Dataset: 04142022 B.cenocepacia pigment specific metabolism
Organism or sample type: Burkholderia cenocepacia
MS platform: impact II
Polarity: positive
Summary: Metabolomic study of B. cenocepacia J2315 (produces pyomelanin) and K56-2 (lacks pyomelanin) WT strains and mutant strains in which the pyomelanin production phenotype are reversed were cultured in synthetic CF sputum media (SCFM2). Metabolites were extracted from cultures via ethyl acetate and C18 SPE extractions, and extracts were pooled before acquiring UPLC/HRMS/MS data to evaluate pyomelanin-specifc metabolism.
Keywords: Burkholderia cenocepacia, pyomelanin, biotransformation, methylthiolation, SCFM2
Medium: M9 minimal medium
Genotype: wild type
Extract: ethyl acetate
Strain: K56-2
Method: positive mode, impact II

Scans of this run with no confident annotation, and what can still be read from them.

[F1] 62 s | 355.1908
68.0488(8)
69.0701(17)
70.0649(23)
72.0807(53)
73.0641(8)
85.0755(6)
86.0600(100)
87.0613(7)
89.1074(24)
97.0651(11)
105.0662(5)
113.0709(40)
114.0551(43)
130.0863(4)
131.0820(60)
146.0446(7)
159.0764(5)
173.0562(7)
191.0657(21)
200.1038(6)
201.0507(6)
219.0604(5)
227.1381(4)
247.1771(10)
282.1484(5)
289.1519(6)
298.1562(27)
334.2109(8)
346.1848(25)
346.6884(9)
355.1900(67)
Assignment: By mass alone: 114.0551 C5H8NO2+, 113.0709 C5H9N2O+, 97.0651 C6H9O+, 89.1074 C4H13N2+, 86.0600 C4H8NO+, 85.0755 C4H9N2+, 72.0807 C4H10N+, 70.0649 C4H8N+, 69.0701 C5H9+, 68.0488 C4H6N+.

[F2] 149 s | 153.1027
80.0498(4) = C5H6N+ (loss of C3H7NO)
92.0502(4) = C6H6N+ (loss of C2H7NO)
93.0445(4) = C5H5N2+ (loss of C3H8O)
108.0680(12) = C6H8N2+•
109.0757(8) = C6H9N2+ (loss of C2H4O)
119.0600(10) = C7H7N2+ (loss of CH6O)
120.0680(50) = C7H8N2+•
121.0755(49) = C7H9N2+ (loss of CH4O)
122.0756(8)
124.1009(6)
135.0921(24) = C8H11N2+ (loss of H2O)
136.0999(38) = C8H12N2+•
137.0725(5)
137.1013(7)
138.0786(9) = C7H10N2O+•
153.1030(100) = precursor
Assignment: C8H13N2O+; most likely C8H12N2O as [M+H]+. No structure assigned.

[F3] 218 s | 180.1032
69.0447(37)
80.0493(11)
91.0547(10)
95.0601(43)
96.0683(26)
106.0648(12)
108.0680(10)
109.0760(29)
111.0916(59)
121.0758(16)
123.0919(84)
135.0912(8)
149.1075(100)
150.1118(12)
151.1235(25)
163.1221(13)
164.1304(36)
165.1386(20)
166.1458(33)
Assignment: By mass alone: 106.0648 C7H8N+, 91.0547 C7H7+, 80.0493 C5H6N+.

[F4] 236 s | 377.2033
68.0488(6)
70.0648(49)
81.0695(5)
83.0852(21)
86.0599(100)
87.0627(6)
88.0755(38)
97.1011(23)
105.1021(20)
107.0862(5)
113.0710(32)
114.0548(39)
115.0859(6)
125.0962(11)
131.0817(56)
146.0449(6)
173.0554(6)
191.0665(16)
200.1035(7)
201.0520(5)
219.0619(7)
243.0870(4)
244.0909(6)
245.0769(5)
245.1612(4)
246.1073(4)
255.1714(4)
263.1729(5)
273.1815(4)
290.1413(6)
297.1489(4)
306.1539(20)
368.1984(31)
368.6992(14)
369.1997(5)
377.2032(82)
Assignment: By mass alone: 115.0859 C5H11N2O+, 114.0548 C5H8NO2+, 113.0710 C5H9N2O+, 107.0862 C8H11+, 105.1021 C4H13N2O+, 97.1011 C7H13+, 88.0755 C4H10NO+, 86.0599 C4H8NO+, 83.0852 C6H11+, 81.0695 C6H9+, 70.0648 C4H8N+, 68.0488 C4H6N+.

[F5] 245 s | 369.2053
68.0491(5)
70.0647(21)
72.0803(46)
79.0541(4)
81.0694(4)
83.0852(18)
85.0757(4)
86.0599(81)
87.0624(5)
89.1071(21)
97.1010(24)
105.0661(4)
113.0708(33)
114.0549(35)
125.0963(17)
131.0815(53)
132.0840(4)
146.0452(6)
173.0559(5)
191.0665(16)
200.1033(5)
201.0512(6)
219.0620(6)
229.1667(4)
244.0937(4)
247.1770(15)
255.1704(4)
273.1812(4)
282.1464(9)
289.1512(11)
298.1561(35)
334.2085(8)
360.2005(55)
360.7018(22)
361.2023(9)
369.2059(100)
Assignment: By mass alone: 114.0549 C5H8NO2+, 113.0708 C5H9N2O+, 97.1010 C7H13+, 89.1071 C4H13N2+, 86.0599 C4H8NO+, 83.0852 C6H11+, 81.0694 C6H9+, 72.0803 C4H10N+, 70.0647 C4H8N+, 68.0491 C4H6N+.

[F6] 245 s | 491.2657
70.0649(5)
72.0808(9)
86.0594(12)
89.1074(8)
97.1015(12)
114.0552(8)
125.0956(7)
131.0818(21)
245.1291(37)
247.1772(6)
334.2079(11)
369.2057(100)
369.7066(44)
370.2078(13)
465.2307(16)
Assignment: By mass alone: 114.0552 C5H8NO2+, 97.1015 C7H13+, 89.1074 C4H13N2+, 86.0594 C4H8NO+, 72.0808 C4H10N+, 70.0649 C4H8N+.

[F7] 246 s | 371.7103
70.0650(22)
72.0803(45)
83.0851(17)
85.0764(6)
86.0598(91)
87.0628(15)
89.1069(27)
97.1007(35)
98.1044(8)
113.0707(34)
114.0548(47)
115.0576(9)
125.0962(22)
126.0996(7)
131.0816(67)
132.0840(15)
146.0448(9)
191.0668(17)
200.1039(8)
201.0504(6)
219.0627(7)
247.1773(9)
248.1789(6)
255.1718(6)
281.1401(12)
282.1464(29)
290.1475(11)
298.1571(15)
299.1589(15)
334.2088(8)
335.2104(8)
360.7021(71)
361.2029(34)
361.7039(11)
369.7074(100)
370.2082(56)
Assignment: By mass alone: 114.0548 C5H8NO2+, 113.0707 C5H9N2O+, 97.1007 C7H13+, 89.1069 C4H13N2+, 86.0598 C4H8NO+, 85.0764 C4H9N2+, 83.0851 C6H11+, 72.0803 C4H10N+, 70.0650 C4H8N+.

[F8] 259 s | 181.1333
69.0440(10) = C3H5N2+ (loss of C7H12O)
80.0497(8) = C5H6N+ (loss of C5H11NO)
82.0528(4)
93.0450(4) = C5H5N2+ (loss of C5H12O)
94.0647(8) = C6H8N+ (loss of C4H9NO)
95.0607(21) = C5H7N2+ (loss of C5H10O)
96.0681(10)
107.0608(8) = C6H7N2+ (loss of C4H10O)
108.0680(16) = C6H8N2+•
109.0756(22) = C6H9N2+ (loss of C4H8O)
111.0916(7) = C6H11N2+ (loss of C4H6O)
115.0543(83)
121.0763(47) = C7H9N2+ (loss of C3H8O)
122.0821(10)
123.0916(25) = C7H11N2+ (loss of C3H6O)
132.0816(7) = C9H10N+ (loss of CH7NO)
133.0769(9) = C8H9N2+ (loss of C2H8O)
134.0837(8)
137.0709(6) = C7H9N2O+ (loss of C3H8)
138.0780(6)
142.0654(21)
147.0911(5) = C9H11N2+ (loss of CH6O)
149.1074(73) = C9H13N2+ (loss of CH4O)
150.1109(10)
151.1230(12) = C9H15N2+ (loss of CH2O)
163.1228(15) = C10H15N2+ (loss of H2O)
164.1307(29) = C10H16N2+•
165.1369(7)
166.1460(7)
168.0690(17)
181.1337(100) = precursor
Assignment: Composition C10H17N2O+; not identified further.

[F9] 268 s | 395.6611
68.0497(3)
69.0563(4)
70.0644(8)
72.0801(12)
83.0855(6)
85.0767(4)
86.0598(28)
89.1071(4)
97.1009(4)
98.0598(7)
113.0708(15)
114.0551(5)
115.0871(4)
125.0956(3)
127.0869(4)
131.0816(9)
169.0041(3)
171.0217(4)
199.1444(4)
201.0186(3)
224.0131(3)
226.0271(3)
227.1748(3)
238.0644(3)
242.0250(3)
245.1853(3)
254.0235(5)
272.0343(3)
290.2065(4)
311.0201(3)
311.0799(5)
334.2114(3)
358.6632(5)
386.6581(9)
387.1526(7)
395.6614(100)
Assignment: By mass alone: 127.0869 C6H11N2O+, 115.0871 C5H11N2O+, 114.0551 C5H8NO2+, 113.0708 C5H9N2O+, 97.1009 C7H13+, 89.1071 C4H13N2+, 86.0598 C4H8NO+, 85.0767 C4H9N2+, 83.0855 C6H11+, 72.0801 C4H10N+, 70.0644 C4H8N+, 68.0497 C4H6N+.

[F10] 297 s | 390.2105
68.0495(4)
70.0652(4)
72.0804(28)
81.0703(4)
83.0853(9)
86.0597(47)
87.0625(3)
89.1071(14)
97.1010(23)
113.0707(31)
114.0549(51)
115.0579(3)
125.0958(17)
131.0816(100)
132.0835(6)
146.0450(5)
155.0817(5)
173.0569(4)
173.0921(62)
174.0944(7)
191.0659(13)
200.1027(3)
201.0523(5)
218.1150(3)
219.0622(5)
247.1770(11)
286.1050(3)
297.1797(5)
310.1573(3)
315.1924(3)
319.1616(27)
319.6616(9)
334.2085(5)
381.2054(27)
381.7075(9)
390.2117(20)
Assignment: By mass alone: 114.0549 C5H8NO2+, 113.0707 C5H9N2O+, 97.1010 C7H13+, 89.1071 C4H13N2+, 86.0597 C4H8NO+, 83.0853 C6H11+, 72.0804 C4H10N+.

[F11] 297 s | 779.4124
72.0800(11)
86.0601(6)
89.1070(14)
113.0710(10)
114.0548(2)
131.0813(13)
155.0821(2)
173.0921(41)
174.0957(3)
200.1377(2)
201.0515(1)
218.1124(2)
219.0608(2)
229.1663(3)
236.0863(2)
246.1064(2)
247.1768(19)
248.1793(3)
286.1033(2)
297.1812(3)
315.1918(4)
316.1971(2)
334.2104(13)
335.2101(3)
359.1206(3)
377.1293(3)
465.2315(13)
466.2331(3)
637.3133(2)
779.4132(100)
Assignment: By mass alone: 131.0813 C5H11N2O2+, 114.0548 C5H8NO2+, 113.0710 C5H9N2O+, 89.1070 C4H13N2+, 86.0601 C4H8NO+, 72.0800 C4H10N+.

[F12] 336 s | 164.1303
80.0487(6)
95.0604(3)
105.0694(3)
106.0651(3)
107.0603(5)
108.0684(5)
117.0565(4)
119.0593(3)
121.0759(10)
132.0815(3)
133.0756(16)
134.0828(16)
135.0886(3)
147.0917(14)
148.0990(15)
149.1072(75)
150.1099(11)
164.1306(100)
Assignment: By mass alone: 149.1072 C9H13N2+, 121.0759 C7H9N2+, 107.0603 C6H7N2+. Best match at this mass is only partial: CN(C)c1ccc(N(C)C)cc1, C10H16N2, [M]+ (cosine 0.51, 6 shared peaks).

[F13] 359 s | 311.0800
92.0488(32) = C6H6N+ (*c1ccc(N)cc1)
93.0557(5) = C3H9O3+
108.0445(65) = C6H6NO+
109.0482(6)
127.0486(4)
141.0527(4)
154.0621(10)
155.0687(6)
156.0120(32) = C6H6NO2S+ (*S(=O)(=O)c1ccc(N)cc1)
156.0768(79) = C6H10N3O2+ (*Nc1cc(OC)nc(OC)n1)
157.0794(4)
173.0586(8)
245.1029(5) = C12H13N4O2+ (loss of H2O2S)
311.0813(100) = precursor
Assignment: Likely Sulfadimethoxine, COc1cc(NS(=O)(=O)c2ccc(N)cc2)nc(OC)n1 (C12H14N4O4S, [M+H]+). Likely class: Benzene and substituted derivatives.
Chance of each structure for C12H14N4O4S [M+H]+: Sulfadimethoxine, COc1cc(NS(=O)(=O)c2ccc(N)cc2)nc(OC)n1, p=78% | sulphamoprine, COc1cc(OC)nc(NS(=O)(=O)c2ccc(N)cc2)n1, p=9% | Sulfadoxine, COc1ncnc(NS(=O)(=O)c2ccc(N)cc2)c1OC, p=5% | none of these, p=8%

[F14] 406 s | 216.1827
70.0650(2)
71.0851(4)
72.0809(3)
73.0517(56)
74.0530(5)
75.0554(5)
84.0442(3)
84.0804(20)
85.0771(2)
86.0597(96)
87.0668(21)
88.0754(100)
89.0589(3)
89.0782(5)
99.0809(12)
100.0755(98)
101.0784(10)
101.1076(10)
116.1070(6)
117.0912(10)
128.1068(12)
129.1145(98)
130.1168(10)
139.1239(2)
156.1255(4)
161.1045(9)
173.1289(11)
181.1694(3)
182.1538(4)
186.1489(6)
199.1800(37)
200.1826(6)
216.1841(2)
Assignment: By mass alone: 101.1076 C5H13N2+, 75.0554 C2H7N2O+. Ranked ion formulas (unconfirmed): C9H22N5O+ 0.11.

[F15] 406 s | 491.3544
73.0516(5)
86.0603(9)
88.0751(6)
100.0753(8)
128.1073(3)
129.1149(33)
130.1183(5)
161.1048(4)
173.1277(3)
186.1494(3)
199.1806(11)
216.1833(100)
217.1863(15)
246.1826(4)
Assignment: By mass alone: 88.0751 C4H10NO+, 86.0603 C4H8NO+.

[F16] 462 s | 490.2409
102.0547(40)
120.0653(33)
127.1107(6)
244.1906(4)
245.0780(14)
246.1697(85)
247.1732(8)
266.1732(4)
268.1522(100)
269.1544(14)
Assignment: By mass alone: 120.0653 C4H10NO3+, 102.0547 C4H8NO2+. Ranked ion formulas (unconfirmed): C24H37NNaO8+ 0.22.
